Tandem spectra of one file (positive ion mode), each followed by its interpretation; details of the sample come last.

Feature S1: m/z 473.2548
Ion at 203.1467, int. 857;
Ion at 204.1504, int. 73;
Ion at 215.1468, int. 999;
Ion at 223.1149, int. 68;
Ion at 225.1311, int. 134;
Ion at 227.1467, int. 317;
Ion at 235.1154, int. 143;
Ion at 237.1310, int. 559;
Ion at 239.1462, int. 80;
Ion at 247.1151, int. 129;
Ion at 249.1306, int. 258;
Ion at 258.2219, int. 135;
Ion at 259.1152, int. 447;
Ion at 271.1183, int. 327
The ion at 237.1310 would be the monomer if this is a proton-bound dimer. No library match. No formula scored well. Elutes at 3.2 min.

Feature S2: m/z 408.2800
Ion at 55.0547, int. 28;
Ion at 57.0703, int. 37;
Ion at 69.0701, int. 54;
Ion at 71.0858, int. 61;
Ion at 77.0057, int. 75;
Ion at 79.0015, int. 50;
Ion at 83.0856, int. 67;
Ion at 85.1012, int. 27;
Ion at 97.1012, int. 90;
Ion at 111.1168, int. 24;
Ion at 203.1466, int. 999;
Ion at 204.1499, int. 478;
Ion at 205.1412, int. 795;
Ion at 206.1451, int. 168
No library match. No formula scored well. By mass alone: 97.1012 C7H13+, 83.0856 C6H11+, 71.0858 C5H11+, 69.0701 C5H9+. Elutes at 3.2 min.

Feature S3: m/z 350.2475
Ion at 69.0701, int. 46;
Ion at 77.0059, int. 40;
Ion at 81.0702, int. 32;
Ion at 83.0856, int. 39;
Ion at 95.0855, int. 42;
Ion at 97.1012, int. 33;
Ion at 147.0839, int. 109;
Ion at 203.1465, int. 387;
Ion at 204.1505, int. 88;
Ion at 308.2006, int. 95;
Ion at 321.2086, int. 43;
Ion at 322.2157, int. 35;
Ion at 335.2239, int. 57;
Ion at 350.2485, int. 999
Tentative composition C24H32NO+. A better scan would help confirm this. Elutes at 3.3 min.

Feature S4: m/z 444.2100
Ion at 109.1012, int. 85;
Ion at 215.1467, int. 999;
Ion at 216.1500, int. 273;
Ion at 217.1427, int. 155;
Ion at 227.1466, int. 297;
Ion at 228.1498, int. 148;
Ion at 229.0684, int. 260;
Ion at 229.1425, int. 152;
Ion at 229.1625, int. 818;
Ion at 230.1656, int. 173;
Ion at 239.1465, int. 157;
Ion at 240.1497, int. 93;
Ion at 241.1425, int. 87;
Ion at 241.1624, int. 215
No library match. No formula scored well. By mass alone: 109.1012 C8H13+. Elutes at 3.4 min.

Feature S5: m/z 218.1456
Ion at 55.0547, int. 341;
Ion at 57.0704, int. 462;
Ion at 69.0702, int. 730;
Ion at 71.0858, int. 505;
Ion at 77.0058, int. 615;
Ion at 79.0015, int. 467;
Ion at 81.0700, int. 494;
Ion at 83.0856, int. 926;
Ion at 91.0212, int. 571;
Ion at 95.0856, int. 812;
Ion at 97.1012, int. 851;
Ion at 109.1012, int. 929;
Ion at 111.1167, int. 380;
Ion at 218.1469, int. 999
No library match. No formula scored well. Elutes at 3.4 min.

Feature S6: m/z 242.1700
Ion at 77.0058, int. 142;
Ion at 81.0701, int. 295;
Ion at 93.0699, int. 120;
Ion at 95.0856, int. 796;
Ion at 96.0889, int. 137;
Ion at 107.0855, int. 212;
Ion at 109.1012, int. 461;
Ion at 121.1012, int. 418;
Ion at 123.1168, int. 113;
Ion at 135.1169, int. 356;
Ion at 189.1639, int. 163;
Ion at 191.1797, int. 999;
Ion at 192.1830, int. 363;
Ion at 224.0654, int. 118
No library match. No formula scored well. By mass alone: 135.1169 C10H15+, 123.1168 C9H15+, 121.1012 C9H13+, 109.1012 C8H13+, 107.0855 C8H11+, 95.0856 C7H11+, 93.0699 C7H9+, 81.0701 C6H9+. Elutes at 3.4 min.

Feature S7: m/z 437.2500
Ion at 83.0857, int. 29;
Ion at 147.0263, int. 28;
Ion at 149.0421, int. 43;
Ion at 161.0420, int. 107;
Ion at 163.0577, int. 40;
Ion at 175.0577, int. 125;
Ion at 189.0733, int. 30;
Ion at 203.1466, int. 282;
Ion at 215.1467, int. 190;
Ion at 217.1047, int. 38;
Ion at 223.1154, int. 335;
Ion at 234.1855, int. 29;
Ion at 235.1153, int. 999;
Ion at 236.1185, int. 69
Tentative composition C22H38NaO7+. This ion alone may not settle the call. Elutes at 3.4 min.

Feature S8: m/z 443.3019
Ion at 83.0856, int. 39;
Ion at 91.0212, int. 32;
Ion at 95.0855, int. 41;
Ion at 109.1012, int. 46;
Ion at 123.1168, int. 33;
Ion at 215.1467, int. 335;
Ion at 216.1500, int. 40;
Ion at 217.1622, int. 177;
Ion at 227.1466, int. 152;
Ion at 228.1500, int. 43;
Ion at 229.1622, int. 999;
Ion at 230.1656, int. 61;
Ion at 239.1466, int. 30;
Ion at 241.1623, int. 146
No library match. Tentative formulas, best first: C25H47O2S2+ (score 0.11, explains 100%). Elutes at 3.4 min.

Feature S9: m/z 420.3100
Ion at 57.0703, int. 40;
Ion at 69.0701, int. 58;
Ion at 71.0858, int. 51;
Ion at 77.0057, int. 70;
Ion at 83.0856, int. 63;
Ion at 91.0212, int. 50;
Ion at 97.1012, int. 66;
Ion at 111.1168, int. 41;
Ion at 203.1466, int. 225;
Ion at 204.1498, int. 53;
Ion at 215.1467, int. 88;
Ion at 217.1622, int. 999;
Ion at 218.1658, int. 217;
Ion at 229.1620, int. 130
Tentative composition C25H42NO4+. Some main peaks are unassigned, so the spectrum may be mixed. Elutes at 3.5 min.

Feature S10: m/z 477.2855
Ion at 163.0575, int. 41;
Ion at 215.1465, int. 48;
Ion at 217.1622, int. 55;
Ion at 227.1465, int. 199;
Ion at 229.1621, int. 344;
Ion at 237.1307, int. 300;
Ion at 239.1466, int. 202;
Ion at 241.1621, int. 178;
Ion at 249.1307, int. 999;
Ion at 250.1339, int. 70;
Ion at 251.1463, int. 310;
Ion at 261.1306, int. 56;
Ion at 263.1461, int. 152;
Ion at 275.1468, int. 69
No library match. Tentative formulas, best first: C28H45O2S2+ (score 0.10, explains 100%). Elutes at 3.5 min.

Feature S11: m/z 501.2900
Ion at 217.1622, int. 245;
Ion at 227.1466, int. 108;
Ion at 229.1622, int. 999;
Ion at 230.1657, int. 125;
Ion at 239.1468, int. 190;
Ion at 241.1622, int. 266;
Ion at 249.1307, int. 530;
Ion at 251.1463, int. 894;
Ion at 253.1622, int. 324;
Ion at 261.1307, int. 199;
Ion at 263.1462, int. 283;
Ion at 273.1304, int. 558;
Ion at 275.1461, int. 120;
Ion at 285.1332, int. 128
The ion at 251.1463 would be the monomer if this is a proton-bound dimer. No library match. Tentative formulas, best first: C26H45O7S+ (score 0.09, explains 97%). Elutes at 3.5 min.

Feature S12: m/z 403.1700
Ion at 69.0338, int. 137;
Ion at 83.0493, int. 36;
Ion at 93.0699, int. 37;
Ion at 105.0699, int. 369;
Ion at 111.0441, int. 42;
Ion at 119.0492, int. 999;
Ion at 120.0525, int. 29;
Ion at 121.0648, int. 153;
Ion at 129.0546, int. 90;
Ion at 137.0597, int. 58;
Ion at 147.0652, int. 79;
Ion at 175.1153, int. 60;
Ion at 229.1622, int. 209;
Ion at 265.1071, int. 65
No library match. Tentative formulas, best first: C21H27N2O4S+ (score 0.11, explains 96%). By mass alone: 105.0699 C8H9+, 69.0338 C4H5O+. Elutes at 3.5 min.

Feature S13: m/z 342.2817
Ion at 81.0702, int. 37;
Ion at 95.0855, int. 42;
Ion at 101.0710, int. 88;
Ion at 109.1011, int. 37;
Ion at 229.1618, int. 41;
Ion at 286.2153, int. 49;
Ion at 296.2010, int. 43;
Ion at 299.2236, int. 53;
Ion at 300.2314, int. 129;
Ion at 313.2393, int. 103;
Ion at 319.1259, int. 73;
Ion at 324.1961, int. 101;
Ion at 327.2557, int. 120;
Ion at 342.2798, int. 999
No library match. No formula scored well. By mass alone: 109.1011 C8H13+, 101.0710 C4H9N2O+, 95.0855 C7H11+, 81.0702 C6H9+. Elutes at 3.6 min.

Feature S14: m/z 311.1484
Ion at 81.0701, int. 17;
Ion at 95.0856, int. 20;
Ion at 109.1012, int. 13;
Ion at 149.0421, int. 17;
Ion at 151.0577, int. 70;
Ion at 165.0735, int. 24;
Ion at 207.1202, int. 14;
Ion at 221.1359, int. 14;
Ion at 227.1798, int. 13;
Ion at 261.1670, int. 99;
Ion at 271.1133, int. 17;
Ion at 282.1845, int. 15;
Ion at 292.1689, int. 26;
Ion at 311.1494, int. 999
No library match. No formula scored well. By mass alone: 109.1012 C8H13+, 95.0856 C7H11+, 81.0701 C6H9+. Elutes at 3.6 min.

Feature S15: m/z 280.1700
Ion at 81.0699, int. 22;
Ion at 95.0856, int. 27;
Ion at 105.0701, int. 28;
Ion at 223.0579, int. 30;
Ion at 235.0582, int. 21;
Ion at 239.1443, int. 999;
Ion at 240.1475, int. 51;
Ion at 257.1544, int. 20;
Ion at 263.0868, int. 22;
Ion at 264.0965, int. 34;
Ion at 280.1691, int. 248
Tentative composition C19H22NO+. Elutes at 3.7 min.
Peak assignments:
- 239.1443: C17H19O+
- 280.1691: precursor

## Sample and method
Source given for the study: environmental samples
MS platform: Q Exactive
Study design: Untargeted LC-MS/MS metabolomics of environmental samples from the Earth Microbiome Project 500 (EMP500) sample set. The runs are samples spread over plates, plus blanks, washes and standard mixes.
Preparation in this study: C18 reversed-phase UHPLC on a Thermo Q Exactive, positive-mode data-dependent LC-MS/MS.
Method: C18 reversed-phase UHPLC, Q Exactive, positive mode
Title: EMP 500 Metabolomics
Repository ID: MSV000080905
